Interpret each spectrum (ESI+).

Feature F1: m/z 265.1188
medium at m/z 55.0549 [C4H7+] 57.0705 [C4H9+] 91.0546 [C7H7+] 95.0493 [C6H7O+] 97.1014 [C7H13+] 99.0444 [C5H7O2+] 105.0700 [C8H9+] 107.0859 [C8H11+] 109.0652 [C7H9O+] 109.1012 [C8H13+] 121.1019 [C9H13+] 123.0804 [C8H11O+] 135.1172 [C10H15+] 169.1013 247.1328 247.2408.
strong at m/z 67.0548 [C5H7+] 69.0706 [C5H9+] 81.0705 [C6H9+] 83.0859 [C6H11+] 93.0703 [C7H9+] 95.0859 [C7H11+].
Assignment: Composition C13H17N2O4+; not identified further. This scan alone may not settle the call. tR 7.9 min.

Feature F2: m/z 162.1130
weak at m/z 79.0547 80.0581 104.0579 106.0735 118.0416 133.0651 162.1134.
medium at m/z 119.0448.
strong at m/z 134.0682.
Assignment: Ion formula probably C7H16NO3+. This spectrum alone may not be enough to confirm it. Some main peaks are unassigned, so the spectrum may be mixed. tR 7.9 min.

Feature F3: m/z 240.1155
medium at m/z 81.0185 81.0702 [C6H9+] 97.1011 [C7H13+] 97.8760 106.0376 113.9632.
strong at m/z 57.0706 [C4H9+] 67.0551 [C5H7+] 71.0860 [C5H11+] 95.0858 [C7H11+] 109.1018 [C8H13+].
Assignment: Ion formula probably C13H19ClNO+. This scan alone may not settle the call. tR 7.9 min.

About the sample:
Source given for the study: chemicals
MS platform: Q Exactive Plus
Study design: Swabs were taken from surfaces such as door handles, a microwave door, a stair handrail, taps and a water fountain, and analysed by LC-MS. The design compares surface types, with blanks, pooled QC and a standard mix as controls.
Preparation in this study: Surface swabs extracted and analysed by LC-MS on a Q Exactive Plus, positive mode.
Material: surface swab
Setting: door handle
Door handle site: A
Method: positive mode, Q Exactive Plus
Data set: 06242021-swab-project- -run-by
MassIVE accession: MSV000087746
